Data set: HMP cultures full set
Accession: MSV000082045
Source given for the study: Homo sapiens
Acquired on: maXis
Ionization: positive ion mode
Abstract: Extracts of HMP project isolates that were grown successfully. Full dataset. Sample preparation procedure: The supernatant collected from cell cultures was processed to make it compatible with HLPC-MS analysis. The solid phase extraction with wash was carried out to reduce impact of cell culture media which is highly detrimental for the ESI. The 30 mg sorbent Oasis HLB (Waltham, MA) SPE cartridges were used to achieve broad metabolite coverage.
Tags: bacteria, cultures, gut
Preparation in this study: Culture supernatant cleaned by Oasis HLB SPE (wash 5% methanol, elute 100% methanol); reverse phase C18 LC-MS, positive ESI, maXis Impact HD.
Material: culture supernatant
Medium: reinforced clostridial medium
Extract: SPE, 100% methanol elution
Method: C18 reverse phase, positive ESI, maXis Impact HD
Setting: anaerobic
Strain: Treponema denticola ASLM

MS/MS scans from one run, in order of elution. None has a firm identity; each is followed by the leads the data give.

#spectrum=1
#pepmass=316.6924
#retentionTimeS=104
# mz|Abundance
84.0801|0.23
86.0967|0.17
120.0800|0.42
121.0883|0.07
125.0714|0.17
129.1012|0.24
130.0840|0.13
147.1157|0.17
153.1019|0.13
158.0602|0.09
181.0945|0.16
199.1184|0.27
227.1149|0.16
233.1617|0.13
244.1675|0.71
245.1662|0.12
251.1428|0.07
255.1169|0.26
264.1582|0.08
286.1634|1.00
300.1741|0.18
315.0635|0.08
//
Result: Fragments with one fitting formula: 86.0967 C5H12N+, 84.0801 C5H10N+.

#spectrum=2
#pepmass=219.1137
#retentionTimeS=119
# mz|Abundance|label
84.0808|0.07|C5H10N+
95.0522|0.04|
100.9924|0.06|
120.0813|1.00|C8H10N+
124.1109|0.06|
128.0591|0.06|
133.0791|0.07|
138.0802|0.07|
146.0565|0.05|
146.0945|0.10|
148.0257|0.05|
156.9959|0.06|
161.0432|0.06|
172.0659|0.06|
174.0477|0.06|
174.0967|0.14|
187.0445|0.05|
191.1213|0.12|
192.1138|0.05|
198.9940|0.05|
202.0733|0.05|
219.1140|0.62|C12H15N2O2+ (precursor)
//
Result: Ion formula probably C12H15N2O2+. (p = 0.63)

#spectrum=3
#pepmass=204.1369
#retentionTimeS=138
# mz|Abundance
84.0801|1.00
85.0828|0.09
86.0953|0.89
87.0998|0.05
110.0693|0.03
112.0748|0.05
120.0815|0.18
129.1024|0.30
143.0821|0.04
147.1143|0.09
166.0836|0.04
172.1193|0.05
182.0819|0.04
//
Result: Ranked ion formulas (unconfirmed): C13H18NO+ 0.41. Fragments with one fitting formula: 86.0953 C5H12N+, 84.0801 C5H10N+.

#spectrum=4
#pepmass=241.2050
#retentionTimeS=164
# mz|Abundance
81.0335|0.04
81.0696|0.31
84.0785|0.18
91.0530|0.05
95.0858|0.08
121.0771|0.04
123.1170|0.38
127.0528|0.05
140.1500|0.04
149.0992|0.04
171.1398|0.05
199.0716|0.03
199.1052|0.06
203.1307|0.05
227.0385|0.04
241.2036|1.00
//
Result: Not annotated.

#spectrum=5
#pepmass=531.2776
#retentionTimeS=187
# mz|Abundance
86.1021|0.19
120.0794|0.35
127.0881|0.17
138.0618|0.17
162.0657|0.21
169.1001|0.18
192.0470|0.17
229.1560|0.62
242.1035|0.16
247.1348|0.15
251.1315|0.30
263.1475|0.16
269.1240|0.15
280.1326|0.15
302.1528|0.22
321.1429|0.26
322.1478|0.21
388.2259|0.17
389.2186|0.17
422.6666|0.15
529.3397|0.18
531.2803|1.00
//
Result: Not annotated.

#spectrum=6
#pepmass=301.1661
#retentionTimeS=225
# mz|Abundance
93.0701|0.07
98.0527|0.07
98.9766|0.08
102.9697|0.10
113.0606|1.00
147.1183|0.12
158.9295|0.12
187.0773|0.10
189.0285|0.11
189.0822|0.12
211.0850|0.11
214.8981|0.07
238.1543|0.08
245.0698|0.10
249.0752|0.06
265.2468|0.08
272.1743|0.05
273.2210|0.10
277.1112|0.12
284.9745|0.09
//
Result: Fragments with one fitting formula: 113.0606 C6H9O2+, 93.0701 C7H9+.

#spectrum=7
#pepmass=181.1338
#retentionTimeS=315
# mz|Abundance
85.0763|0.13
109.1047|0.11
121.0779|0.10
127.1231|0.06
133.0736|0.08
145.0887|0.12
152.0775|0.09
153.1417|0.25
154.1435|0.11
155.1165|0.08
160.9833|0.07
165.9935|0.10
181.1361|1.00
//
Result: Fragments with one fitting formula: 127.1231 C7H15N2+, 85.0763 C4H9N2+.

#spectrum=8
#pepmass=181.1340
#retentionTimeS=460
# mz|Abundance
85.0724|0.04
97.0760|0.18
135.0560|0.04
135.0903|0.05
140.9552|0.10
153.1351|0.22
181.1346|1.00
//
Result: Ion formula probably C10H17N2O+. This spectrum alone may not be enough to confirm it.

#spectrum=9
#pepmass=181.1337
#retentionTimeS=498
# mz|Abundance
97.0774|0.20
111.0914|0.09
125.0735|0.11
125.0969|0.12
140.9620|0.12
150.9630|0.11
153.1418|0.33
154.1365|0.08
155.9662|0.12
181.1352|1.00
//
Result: Fragments with one fitting formula: 125.0969 C8H13O+, 111.0914 C6H11N2+.

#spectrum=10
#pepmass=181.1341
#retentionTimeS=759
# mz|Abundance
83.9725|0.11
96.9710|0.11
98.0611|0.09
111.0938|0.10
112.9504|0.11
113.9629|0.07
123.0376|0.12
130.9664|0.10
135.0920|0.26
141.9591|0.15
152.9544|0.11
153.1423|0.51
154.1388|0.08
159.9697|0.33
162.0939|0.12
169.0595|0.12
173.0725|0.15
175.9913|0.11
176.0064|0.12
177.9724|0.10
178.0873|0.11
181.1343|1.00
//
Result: Ion formula probably C10H17N2O+. This scan alone may not settle the call.

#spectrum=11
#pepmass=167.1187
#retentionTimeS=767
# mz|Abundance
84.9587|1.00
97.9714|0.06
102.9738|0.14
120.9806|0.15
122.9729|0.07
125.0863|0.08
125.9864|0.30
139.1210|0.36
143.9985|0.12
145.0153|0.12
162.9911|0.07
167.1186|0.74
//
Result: Ion formula probably C9H15N2O+. This scan alone may not settle the call. Much of the strong signal is not assigned to this ion.
